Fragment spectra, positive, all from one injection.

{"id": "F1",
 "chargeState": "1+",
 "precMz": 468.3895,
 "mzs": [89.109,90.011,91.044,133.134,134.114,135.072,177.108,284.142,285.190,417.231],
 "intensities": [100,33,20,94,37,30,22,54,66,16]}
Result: Ion formula probably C24H54NO7+. A better scan would help confirm this. Much of the strong signal is not assigned to this ion. Retention 941 s.

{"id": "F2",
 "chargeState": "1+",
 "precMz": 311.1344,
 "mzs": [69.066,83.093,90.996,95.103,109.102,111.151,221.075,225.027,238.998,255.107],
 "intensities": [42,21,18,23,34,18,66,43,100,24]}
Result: Likely metal adduct ion. A better scan would help confirm this. Retention 941 s.

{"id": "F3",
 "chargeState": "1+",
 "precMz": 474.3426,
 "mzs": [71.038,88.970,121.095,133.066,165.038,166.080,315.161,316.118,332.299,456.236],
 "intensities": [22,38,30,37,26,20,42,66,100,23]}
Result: Composition C25H48NO7+; not identified further. A better scan would help confirm this. Retention 941 s.

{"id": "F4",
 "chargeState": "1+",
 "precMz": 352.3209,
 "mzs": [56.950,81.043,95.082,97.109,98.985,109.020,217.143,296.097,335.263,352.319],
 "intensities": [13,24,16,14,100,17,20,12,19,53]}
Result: Ion formula probably C22H42NO2+. Much of the strong signal is not assigned to this ion. Retention 941 s.

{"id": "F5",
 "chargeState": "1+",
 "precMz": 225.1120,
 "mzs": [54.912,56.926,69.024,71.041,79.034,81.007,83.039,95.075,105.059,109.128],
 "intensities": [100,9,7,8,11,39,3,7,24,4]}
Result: Composition C12H17O4+; not identified further. A better scan would help confirm this. Much of the strong signal is not assigned to this ion. Retention 941 s.

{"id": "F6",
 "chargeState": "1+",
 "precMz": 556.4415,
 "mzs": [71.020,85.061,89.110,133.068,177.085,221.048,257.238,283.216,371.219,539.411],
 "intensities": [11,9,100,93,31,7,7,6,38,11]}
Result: Composition C28H62NO9+; not identified further. A better scan would help confirm this. Much of the strong signal is not assigned to this ion. Retention 942 s.

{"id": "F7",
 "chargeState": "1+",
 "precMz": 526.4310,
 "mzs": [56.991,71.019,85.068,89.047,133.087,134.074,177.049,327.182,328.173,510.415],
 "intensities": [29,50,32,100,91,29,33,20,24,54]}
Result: Composition C27H60NO8+; not identified further. A better scan would help confirm this. Retention 942 s.

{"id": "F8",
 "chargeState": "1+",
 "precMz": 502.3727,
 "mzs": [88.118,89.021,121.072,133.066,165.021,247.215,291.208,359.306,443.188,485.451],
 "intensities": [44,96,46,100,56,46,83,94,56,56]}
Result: Ion formula probably C27H52NO7+. A better scan would help confirm this. Retention 942 s.

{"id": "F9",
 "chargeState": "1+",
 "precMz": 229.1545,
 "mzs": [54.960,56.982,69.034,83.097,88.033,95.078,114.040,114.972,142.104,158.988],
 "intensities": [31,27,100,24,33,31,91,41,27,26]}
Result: Ion formula probably C11H21N2O3+. A better scan would help confirm this. Retention 942 s.

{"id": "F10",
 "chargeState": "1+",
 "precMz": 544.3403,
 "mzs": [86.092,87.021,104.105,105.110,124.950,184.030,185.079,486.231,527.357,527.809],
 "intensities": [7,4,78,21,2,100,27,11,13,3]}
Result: C28H51NO7P+; most likely C28H50NO7P as [M+H]+. No structure assigned. Retention 942 s.

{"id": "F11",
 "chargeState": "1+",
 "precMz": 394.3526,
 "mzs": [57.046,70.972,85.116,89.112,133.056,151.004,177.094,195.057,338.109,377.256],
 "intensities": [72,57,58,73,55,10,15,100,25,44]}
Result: Composition C21H48NO5+; not identified further. A better scan would help confirm this. Much of the strong signal is not assigned to this ion. Retention 942 s.

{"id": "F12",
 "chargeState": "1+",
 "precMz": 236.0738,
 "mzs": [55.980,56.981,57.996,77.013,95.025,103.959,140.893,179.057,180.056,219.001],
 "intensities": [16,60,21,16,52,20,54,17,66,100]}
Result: No confident formula. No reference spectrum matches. Retention 942 s.

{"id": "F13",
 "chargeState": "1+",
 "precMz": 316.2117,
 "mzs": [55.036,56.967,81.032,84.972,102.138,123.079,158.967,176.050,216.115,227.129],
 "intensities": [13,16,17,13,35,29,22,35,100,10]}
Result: Ion formula probably C16H30NO5+. Retention 942 s.

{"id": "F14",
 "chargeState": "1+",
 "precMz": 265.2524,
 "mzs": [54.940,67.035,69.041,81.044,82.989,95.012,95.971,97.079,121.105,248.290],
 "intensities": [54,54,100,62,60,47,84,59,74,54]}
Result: Ion formula probably C18H33O+. Possibly formed in the source. Much of the strong signal is not assigned to this ion. Retention 943 s.

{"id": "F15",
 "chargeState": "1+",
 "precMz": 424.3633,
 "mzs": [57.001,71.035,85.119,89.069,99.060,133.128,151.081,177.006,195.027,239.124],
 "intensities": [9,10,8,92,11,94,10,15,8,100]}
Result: Composition C22H50NO6+; not identified further. A better scan would help confirm this. Much of the strong signal is not assigned to this ion. Retention 943 s.

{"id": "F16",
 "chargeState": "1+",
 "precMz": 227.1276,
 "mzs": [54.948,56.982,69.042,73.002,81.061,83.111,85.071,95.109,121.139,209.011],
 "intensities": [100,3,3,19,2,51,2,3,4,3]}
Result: Composition C12H19O4+; not identified further. A better scan would help confirm this. Much of the strong signal is not assigned to this ion. Retention 943 s.

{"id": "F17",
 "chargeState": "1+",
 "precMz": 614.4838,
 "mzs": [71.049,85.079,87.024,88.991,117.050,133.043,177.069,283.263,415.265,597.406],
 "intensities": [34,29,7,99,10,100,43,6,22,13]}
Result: Ion formula probably C31H68NO10+. A better scan would help confirm this. Much of the strong signal is not assigned to this ion. Retention 943 s.

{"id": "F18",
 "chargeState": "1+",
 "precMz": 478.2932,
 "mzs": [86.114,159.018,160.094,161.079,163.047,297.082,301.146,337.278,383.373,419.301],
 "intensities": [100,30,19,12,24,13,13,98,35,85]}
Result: Ion formula probably C23H45NO7P+. Retention 943 s.

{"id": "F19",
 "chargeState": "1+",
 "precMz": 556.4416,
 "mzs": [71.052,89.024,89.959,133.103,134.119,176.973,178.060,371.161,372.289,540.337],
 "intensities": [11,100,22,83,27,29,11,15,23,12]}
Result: Composition C28H62NO9+; not identified further. A better scan would help confirm this. Much of the strong signal is not assigned to this ion. Retention 943 s.

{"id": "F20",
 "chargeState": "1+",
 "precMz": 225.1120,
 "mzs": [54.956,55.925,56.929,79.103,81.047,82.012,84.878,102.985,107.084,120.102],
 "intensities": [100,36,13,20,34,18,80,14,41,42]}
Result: Composition C12H17O4+; not identified further. A better scan would help confirm this. Much of the strong signal is not assigned to this ion. Retention 943 s.

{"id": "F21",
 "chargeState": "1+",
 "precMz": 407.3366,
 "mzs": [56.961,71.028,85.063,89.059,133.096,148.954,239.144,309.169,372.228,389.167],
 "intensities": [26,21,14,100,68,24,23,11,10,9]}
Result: Ion formula probably C22H47O6+. Much of the strong signal is not assigned to this ion. Retention 943 s.

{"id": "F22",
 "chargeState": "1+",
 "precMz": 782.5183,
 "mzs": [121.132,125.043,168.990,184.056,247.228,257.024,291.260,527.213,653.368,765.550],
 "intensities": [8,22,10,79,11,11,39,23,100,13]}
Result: No confident formula. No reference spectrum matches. Retention 943 s.

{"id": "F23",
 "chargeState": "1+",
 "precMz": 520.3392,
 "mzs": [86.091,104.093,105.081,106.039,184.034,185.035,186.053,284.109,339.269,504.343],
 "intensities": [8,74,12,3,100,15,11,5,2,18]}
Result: Composition C26H51NO7P+; not identified further. A better scan would help confirm this. Retention 943 s.

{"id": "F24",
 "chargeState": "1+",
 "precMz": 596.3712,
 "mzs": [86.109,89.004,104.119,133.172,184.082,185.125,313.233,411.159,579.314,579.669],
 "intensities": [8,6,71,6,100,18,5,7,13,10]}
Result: Composition C32H55NO7P+; not identified further. A better scan would help confirm this. Much of the strong signal is not assigned to this ion. Retention 943 s.

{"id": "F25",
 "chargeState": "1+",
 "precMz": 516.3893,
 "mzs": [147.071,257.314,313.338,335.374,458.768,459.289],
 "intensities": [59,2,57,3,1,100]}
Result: Composition C28H54NO7+; not identified further. A better scan would help confirm this. Much of the strong signal is not assigned to this ion. Retention 943 s.

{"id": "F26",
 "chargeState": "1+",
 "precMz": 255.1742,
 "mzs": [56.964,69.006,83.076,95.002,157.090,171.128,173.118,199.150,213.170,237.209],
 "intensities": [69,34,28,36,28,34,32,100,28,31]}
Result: No confident formula. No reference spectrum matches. Retention 944 s.

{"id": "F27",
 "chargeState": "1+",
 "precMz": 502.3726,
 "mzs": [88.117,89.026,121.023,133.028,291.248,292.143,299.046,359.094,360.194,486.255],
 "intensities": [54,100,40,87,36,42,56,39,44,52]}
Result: No confident formula. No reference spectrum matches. Retention 944 s.

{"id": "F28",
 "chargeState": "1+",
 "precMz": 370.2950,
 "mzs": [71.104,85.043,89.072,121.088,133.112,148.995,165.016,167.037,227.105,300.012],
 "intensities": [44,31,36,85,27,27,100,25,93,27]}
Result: Composition C21H40NO4+; not identified further. A better scan would help confirm this. Much of the strong signal is not assigned to this ion. Retention 944 s.

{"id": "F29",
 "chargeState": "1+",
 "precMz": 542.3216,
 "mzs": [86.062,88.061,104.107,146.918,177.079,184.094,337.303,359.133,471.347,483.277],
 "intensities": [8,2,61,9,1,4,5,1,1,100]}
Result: Ion formula probably C26H50NNaO7P+. Much of the strong signal is not assigned to this ion. Retention 944 s.

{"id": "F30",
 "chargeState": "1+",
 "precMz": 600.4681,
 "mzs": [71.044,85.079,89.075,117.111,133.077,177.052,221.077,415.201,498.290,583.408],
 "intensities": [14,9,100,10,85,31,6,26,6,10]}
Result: Ion formula probably C30H66NO10+. A better scan would help confirm this. Much of the strong signal is not assigned to this ion. Retention 944 s.

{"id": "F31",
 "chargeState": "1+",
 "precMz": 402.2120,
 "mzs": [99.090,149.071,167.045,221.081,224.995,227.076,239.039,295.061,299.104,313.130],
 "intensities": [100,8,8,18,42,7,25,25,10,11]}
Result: Likely siloxane background ion. A better scan would help confirm this. Retention 944 s.

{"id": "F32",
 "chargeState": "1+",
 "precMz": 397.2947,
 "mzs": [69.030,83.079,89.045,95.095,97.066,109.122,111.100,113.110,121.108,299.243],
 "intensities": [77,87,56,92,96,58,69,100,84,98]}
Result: Composition C23H41O5+; not identified further. A better scan would help confirm this. Much of the strong signal is not assigned to this ion. Retention 944 s.

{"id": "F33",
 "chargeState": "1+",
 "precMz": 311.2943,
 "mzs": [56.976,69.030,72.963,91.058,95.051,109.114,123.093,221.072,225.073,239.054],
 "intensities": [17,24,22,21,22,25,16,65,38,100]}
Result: Ion formula probably C20H39O2+. Much of the strong signal is not assigned to this ion. Retention 944 s.

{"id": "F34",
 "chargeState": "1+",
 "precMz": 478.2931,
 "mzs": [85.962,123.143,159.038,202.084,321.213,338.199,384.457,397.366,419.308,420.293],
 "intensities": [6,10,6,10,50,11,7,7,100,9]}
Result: Ion formula probably C23H45NO7P+. Much of the strong signal is not assigned to this ion. Retention 944 s.

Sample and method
Sample origin: Homo sapiens
Acquired on: Orbitrap Eclipse
Study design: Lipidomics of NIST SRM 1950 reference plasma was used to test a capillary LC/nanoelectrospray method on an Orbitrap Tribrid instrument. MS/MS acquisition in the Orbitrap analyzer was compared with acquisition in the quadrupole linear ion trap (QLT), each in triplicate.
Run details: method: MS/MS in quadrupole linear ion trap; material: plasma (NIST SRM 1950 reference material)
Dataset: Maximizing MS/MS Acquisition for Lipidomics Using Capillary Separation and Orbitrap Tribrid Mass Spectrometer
